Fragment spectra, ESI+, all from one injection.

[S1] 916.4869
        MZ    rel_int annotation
   253.195      100.0  C19H25+
    85.029       70.0  C4H5O2+
   444.312       56.8
   462.320       56.5
   426.300       53.0 C27H40NO3+
   271.206       50.5 C19H27O+
   129.055       39.3  C6H9O3+
   897.495       31.8
   446.328       22.8 C27H44NO4+
    71.050       21.1   C4H7O+
   115.928       17.4
   770.440       16.8
   127.901       15.6
   685.089       13.4
Call: C45H74NO18+; most likely C45H73NO18 as [M+H]+. No structure assigned. A better scan would help confirm this. (p = 0.75). It comes off at 444 s.

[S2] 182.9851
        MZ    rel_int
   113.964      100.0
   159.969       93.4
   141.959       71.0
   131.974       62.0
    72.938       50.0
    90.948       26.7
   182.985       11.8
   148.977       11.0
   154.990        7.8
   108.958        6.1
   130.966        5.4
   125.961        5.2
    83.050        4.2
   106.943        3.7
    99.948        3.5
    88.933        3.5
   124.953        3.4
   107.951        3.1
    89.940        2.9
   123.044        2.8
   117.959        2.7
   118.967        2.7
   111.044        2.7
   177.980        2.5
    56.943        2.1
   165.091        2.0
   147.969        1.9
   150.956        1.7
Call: Likely inorganic or metal-containing ion. (p = 0.80). It comes off at 451 s.

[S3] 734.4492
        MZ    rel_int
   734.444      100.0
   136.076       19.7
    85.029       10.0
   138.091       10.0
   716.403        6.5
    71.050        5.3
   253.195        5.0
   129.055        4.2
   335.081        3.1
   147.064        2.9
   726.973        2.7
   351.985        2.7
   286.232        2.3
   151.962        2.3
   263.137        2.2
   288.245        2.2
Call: Low-mass fragments fit 138.091 C8H12NO+, 136.076 C8H10NO+, 129.055 C6H9O3+, 85.029 C4H5O2+. It comes off at 453 s.

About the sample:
Organism or sample type: Solanum
Mass spectrometer: Q Exactive Plus
Preparation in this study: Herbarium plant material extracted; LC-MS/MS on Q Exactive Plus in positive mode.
Material: herbarium plant specimen
Method: positive mode, Q Exactive Plus
Project: RFA Herbarium Solanum samples 2018
Keywords: Solanum, Herbarium
Accession: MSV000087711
